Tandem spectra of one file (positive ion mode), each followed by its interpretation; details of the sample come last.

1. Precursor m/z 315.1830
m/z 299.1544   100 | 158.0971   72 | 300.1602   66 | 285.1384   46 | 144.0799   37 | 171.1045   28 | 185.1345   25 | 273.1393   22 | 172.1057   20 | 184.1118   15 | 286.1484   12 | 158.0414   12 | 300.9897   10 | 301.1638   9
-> Possibly a dimer of the ion at 158.0971. Low-mass fragments fit 158.0971 C11H12N+. No confident formula. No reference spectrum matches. Elutes at 3.3 min.

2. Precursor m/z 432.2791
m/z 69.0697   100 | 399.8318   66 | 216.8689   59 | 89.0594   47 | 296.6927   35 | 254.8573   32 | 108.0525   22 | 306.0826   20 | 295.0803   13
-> Best ion formula, uncertain: C18H42NO10+. A better scan would help confirm this. Some main peaks are unassigned, so the spectrum may be mixed. Elutes at 3.3 min.

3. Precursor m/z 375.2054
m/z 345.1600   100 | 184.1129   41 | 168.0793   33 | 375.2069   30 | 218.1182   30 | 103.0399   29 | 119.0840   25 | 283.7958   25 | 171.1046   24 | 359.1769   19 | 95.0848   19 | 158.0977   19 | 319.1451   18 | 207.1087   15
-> Neutral losses: C4H8 to 319.1451. Peaks explained: 359.1769 C23H23N2O2+, 345.1600 C22H21N2O2+, 218.1182 C13H16NO2+, 184.1129 C13H14N+. Best ion formula, uncertain: C24H27N2O2+. Elutes at 3.3 min.

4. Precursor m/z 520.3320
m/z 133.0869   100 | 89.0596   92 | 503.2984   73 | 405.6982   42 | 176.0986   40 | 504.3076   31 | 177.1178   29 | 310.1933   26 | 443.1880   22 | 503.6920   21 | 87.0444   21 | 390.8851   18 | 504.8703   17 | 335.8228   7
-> Likely undecaethylene glycol, OCCOCCOCCOCCOCCOCCOCCOCCOCCOCCOCCO (C22H46O12, [M+NH4]+). Elutes at 3.3 min.

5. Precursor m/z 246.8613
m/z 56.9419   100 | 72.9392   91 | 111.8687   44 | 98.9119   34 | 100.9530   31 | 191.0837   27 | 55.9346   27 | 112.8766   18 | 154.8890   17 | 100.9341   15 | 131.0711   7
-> Likely inorganic or metal-containing ion. Elutes at 3.4 min.

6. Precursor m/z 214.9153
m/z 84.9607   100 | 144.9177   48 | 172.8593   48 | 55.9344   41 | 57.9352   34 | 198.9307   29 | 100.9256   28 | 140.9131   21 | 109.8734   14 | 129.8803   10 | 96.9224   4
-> Likely inorganic or metal-containing ion. Elutes at 3.4 min.

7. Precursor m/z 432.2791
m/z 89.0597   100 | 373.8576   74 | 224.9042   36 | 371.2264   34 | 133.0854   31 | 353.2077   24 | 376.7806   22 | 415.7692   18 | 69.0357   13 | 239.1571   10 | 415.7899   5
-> Best ion formula, uncertain: C18H42NO10+. A better scan would help confirm this. Elutes at 3.3 min.

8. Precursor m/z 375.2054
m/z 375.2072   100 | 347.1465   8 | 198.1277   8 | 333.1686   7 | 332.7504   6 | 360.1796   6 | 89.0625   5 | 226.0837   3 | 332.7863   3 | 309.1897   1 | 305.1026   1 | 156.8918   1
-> Best ion formula, uncertain: C24H27N2O2+. A better scan would help confirm this. Elutes at 3.3 min.

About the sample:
Organism: Tolypocladium inflatum
MS platform: 6545 Q-TOF LC/MS
Preparation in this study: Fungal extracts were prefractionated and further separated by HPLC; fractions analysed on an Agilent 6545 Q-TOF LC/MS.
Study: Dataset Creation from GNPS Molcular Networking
